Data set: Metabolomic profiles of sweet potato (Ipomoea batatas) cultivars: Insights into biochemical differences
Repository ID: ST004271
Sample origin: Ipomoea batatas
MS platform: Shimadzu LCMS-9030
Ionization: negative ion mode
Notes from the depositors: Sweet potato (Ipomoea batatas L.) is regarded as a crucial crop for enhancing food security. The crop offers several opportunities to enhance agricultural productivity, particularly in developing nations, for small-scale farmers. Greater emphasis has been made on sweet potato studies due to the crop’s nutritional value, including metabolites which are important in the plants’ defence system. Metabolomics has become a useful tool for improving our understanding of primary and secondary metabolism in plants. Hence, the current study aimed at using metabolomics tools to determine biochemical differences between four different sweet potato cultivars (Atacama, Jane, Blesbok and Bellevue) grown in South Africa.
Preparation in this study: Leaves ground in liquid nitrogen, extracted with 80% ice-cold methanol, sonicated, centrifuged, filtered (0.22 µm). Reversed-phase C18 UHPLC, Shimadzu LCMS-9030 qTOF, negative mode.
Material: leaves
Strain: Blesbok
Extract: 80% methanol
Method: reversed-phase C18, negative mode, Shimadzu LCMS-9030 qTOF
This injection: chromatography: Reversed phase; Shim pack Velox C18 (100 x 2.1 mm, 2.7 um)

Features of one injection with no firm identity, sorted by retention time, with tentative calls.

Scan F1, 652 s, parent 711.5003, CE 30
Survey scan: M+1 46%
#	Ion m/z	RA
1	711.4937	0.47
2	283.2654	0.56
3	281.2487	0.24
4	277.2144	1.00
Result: Ion formula C40H72O8P-; adduct and structure open. A better scan would help confirm this.

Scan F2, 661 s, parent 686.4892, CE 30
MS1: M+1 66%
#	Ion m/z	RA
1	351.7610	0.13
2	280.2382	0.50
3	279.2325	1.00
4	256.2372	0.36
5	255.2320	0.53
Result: [M-H]- of C38H71O8P; probably CCCCCC=CCC=CCCCCCCCC(=O)OC(COC(=O)CCCCCCCCCCCCCCC)COP(=O)(O)OC or a near isomer. The selected precursor is its M+1 isotope peak. Estimated probability 0.87.

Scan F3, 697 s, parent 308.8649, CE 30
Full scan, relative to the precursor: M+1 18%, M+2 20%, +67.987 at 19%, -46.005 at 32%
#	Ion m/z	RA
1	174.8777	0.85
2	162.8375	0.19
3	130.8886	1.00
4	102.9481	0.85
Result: Likely inorganic or metal-containing ion. Estimated probability 0.80.

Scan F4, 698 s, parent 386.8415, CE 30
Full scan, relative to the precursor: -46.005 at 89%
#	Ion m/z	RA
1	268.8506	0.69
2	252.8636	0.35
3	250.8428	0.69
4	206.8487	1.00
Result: Likely inorganic or metal-containing ion. Estimated probability 0.80.

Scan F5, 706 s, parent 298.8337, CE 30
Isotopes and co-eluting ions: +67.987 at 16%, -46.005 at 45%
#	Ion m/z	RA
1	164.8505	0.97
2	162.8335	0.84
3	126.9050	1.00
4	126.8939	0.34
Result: Likely inorganic or metal-containing ion. Estimated probability 0.80.

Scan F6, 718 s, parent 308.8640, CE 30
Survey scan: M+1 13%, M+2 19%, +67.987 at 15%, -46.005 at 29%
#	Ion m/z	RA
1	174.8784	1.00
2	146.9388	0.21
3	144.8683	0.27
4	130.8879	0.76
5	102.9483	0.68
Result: Likely inorganic or metal-containing ion. Estimated probability 0.80.
